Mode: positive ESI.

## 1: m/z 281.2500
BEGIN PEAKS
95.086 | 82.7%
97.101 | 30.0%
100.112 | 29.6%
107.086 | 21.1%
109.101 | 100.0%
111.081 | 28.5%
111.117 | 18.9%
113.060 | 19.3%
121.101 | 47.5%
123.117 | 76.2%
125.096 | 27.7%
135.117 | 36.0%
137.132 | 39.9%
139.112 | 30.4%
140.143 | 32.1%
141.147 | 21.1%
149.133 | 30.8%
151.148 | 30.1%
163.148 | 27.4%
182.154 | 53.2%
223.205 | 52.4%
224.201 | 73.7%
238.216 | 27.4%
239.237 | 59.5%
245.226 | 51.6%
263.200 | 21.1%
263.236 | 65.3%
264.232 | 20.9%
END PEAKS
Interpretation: No confident formula. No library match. Retention 18.0 min.

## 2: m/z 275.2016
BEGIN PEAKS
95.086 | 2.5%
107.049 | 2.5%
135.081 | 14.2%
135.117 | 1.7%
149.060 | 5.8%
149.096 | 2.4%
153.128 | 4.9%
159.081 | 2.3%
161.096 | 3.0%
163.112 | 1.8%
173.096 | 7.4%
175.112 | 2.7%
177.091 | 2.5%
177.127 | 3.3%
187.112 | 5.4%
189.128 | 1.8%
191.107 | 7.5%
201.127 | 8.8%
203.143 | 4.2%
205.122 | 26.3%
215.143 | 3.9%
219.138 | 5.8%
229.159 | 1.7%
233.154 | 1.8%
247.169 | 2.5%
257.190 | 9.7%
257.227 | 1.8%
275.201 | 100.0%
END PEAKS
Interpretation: C18H27O2+; most likely C18H26O2 as [M+H]+. No structure assigned. Estimated probability 0.76. Retention 18.2 min.
Peaks:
- 95.086: C7H11+
- 107.049: C7H7O+
- 135.081: C9H11O+
- 135.117: C10H15+
- 149.060: C9H9O2+
- 149.096: C10H13O+
- 153.128: C10H17O+
- 159.081: C11H11O+
- 161.096: C11H13O+
- 163.112: C11H15O+
- 173.096: C12H13O+
- 175.112: C12H15O+
- 177.091: C11H13O2+ loss of C7H14
- 177.127: C12H17O+ loss of C6H10O
- 187.112: C13H15O+ loss of C5H12O
- 189.128: C13H17O+ loss of C5H10O
- 191.107: C12H15O2+ loss of C6H12
- 201.127: C14H17O+ loss of C4H10O
- 203.143: C14H19O+ loss of C4H8O
- 205.122: C13H17O2+ loss of C5H10
- 215.143: C15H19O+ loss of C3H8O
- 219.138: C14H19O2+ loss of C4H8
- 229.159: C16H21O+ loss of C2H6O
- 233.154: C15H21O2+ loss of C3H6
- 247.169: C16H23O2+ loss of C2H4
- 257.190: C18H25O+ loss of H2O
- 275.201: C18H27O2+ precursor

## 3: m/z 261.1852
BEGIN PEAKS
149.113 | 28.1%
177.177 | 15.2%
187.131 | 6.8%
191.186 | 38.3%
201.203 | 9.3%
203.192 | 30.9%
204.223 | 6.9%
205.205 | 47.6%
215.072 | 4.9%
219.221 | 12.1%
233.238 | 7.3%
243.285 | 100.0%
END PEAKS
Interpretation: Composition C17H25O2+; not identified further. A better scan would help confirm this. Some main peaks are unassigned, so the spectrum may be mixed. Retention 18.3 min.

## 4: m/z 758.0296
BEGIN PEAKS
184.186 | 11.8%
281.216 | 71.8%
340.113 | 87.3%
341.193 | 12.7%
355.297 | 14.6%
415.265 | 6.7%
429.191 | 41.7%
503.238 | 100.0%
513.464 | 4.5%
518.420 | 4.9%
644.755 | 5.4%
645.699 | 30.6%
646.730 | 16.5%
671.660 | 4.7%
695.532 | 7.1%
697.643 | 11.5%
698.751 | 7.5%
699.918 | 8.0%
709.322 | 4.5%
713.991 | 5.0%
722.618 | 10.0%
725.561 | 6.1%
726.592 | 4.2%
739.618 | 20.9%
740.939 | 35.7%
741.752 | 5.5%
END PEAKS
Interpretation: Likely siloxane background ion. A better scan would help confirm this. Estimated probability 0.93. Retention 18.4 min.

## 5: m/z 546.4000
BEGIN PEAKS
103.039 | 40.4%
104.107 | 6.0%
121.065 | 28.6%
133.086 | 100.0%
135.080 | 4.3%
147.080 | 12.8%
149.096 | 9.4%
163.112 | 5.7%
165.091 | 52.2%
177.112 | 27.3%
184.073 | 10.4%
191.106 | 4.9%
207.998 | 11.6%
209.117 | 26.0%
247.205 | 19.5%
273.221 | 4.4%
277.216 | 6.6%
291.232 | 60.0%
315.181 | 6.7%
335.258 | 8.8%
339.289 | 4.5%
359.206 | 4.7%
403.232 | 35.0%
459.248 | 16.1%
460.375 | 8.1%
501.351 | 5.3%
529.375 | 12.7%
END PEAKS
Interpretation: C29H56NO8+; most likely C29H52O8 as [M+NH4]+. No structure assigned. Estimated probability 0.87. Retention 17.9 min.
Candidates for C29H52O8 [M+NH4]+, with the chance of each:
- CCCCCCCCCc1ccc(OCCOCCOCCOCCOCCOCCOCCO)cc1, p=0.20
- CCCCCCC(C)(C)c1ccc(OCCOCCOCCOCCOCCOCCOCCO)cc1, p=0.07
- other, p=0.73
Peaks:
- 103.039: C4H7O3+
- 121.065: C8H9O+
- 135.080: C9H11O+
- 147.080: C10H11O+
- 149.096: C10H13O+
- 163.112: C11H15O+
- 165.091: C10H13O2+
- 184.073: C9H12O4+•
- 191.106: C12H15O2+
- 209.117: C12H17O3+
- 247.205: C17H27O+
- 273.221: C19H29O+
- 277.216: C18H29O2+
- 291.232: C19H31O2+
- 315.181: C16H27O6+
- 339.289: C21H39O3+
- 359.206: C18H31O7+
- 403.232: C20H35O8+
- 529.375: C29H53O8+ loss of NH3

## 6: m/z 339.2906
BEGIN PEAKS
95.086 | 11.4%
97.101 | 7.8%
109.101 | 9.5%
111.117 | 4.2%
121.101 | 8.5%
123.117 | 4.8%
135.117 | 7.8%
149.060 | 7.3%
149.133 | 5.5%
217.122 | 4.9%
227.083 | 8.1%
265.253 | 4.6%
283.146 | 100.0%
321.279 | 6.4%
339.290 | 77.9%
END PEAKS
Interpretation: Tentative composition C21H39O3+. Some main peaks are unassigned, so the spectrum may be mixed. Retention 18.1 min.

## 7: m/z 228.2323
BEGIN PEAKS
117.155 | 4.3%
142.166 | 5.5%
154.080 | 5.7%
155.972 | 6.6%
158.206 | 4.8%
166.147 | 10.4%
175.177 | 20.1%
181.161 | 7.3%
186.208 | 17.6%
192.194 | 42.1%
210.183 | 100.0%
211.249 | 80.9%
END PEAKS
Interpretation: Tentative composition C14H30NO+. A better scan would help confirm this. Some main peaks are unassigned, so the spectrum may be mixed. Retention 18.3 min.

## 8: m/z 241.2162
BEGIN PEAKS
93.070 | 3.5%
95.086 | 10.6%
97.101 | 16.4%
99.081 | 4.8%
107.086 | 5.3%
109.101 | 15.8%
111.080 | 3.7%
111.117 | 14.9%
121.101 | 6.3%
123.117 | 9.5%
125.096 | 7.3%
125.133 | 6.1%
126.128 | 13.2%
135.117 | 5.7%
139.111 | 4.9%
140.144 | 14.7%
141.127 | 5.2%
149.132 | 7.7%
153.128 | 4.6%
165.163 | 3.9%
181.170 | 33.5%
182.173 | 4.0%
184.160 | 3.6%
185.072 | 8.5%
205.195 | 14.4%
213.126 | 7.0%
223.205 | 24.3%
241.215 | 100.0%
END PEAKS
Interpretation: C15H29O2+; most likely C15H28O2 as [M+H]+. No structure assigned. Estimated probability 0.87. Retention 18.0 min.
Peaks:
- 93.070: C7H9+
- 95.086: C7H11+
- 97.101: C7H13+
- 99.081: C6H11O+
- 107.086: C8H11+
- 109.101: C8H13+
- 111.080: C7H11O+
- 111.117: C8H15+
- 121.101: C9H13+
- 123.117: C9H15+
- 125.096: C8H13O+
- 125.133: C9H17+
- 139.111: C9H15O+
- 141.127: C9H17O+
- 153.128: C10H17O+ loss of C5H12O
- 165.163: C12H21+ loss of C3H8O2
- 205.195: C15H25+ loss of 2 H2O
- 223.205: C15H27O+ loss of H2O
- 241.215: C15H29O2+ precursor

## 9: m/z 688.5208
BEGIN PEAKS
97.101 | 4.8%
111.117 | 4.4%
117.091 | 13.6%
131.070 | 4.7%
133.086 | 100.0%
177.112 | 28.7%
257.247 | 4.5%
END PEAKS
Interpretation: Tentatively CCCCCCCCCCCCOCCOCCOCCOCCOCCOCCOCCOCCOCCOCCOCCO or a related isomer (C34H70O12, [M+NH4]+). Class: Organooxygen compounds. Estimated probability 0.69. Retention 18.2 min.
Candidates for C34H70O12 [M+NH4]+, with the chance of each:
- CCCCCCCCCCCCOCCOCCOCCOCCOCCOCCOCCOCCOCCOCCOCCO, p=0.69
- other, p=0.31
Peaks:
- 97.101: C7H13+
- 111.117: C8H15+
- 117.091: C6H13O2+
- 131.070: C6H11O3+
- 133.086: C6H13O3+
- 177.112: C8H17O4+
- 257.247: C16H33O2+

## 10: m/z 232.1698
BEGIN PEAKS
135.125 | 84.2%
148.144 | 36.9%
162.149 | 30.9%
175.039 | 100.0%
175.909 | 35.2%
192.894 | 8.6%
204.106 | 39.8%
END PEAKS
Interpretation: No confident formula. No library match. Retention 18.4 min.

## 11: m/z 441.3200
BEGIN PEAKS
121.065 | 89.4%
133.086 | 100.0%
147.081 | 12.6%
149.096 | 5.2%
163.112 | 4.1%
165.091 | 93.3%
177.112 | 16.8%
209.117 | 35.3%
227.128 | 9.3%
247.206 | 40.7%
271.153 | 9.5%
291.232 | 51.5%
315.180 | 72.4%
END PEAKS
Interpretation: Tentatively CCCCCCCCCc1ccc(OCCOCCOCCOCCOCCO)cc1 or a related isomer (C25H44O6, [M+H]+). Class: Phenol ethers. Estimated probability 0.52. Retention 18.2 min.
Candidates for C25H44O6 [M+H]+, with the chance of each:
- CCCCCCCCCc1ccc(OCCOCCOCCOCCOCCO)cc1, p=0.21
- CCCCCCC(C)(C)c1ccc(OCCOCCOCCOCCOCCO)cc1, p=0.09
- CCC(C)CCC(CC)c1ccc(OCCOCCOCCOCCOCCO)cc1, p=0.04
- other, p=0.66
Peaks:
- 121.065: C8H9O+
- 147.081: C10H11O+
- 149.096: C10H13O+
- 163.112: C11H15O+
- 165.091: C10H13O2+
- 209.117: C12H17O3+
- 227.128: C12H19O4+
- 247.206: C17H27O+
- 271.153: C14H23O5+
- 291.232: C19H31O2+
- 315.180: C16H27O6+

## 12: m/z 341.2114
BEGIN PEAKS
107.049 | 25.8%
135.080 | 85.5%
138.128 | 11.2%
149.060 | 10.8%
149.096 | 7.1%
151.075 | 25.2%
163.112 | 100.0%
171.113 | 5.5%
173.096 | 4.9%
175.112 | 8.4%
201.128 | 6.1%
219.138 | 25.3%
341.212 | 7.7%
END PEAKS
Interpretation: C22H29O3+; most likely C22H28O3 as [M+H]+. No structure assigned. Estimated probability 0.84. Retention 18.4 min.
Peaks:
- 107.049: C7H7O+
- 135.080: C9H11O+
- 149.060: C9H9O2+
- 149.096: C10H13O+
- 151.075: C9H11O2+
- 163.112: C11H15O+
- 173.096: C12H13O+
- 175.112: C12H15O+
- 201.128: C14H17O+
- 219.138: C14H19O2+
- 341.212: C22H29O3+ precursor

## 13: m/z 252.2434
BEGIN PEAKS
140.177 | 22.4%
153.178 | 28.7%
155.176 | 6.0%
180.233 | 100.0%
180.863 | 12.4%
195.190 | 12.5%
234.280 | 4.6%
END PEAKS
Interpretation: Composition C15H30N3+; not identified further. A better scan would help confirm this. Some main peaks are unassigned, so the spectrum may be mixed. Retention 18.0 min.

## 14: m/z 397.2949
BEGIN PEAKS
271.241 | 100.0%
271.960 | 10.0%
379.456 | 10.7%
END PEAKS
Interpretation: [M+H]+ of C23H40O5, probably Pimilprost, CCCCC(C)CC(O)C=CC1C(O)CC2CC(CCOCC(=O)OC)CC21. Estimated probability 0.81. Retention 18.4 min.
Candidates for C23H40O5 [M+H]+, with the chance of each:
- Pimilprost, CCCCC(C)CC(O)C=CC1C(O)CC2CC(CCOCC(=O)OC)CC21, p=0.81
- other, p=0.19
Peaks:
- 271.241: C20H31+

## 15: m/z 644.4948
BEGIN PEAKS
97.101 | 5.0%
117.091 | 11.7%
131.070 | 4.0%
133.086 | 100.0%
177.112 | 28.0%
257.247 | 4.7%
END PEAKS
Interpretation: Tentatively CCCCCCCCCCCCOCCOCCOCCOCCOCCOCCOCCOCCOCCOCCO or a related isomer (C32H66O11, [M+NH4]+). Class: Organooxygen compounds. Estimated probability 0.70. Retention 18.4 min.
Candidates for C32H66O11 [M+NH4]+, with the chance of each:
- CCCCCCCCCCCCOCCOCCOCCOCCOCCOCCOCCOCCOCCOCCO, p=0.70
- other, p=0.30
Peaks:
- 97.101: C7H13+
- 117.091: C6H13O2+
- 131.070: C6H11O3+
- 133.086: C6H13O3+
- 177.112: C8H17O4+
- 257.247: C16H33O2+

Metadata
Organism: Homo sapiens
Mass spectrometer: LTQ Orbitrap Velos
Study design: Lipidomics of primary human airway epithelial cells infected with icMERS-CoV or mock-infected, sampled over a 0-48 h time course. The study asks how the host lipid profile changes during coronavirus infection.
Treatment: mock infection
Material: primary human airway epithelial cells
Method: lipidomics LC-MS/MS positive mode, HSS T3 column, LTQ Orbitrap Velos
Time: 24 h
Data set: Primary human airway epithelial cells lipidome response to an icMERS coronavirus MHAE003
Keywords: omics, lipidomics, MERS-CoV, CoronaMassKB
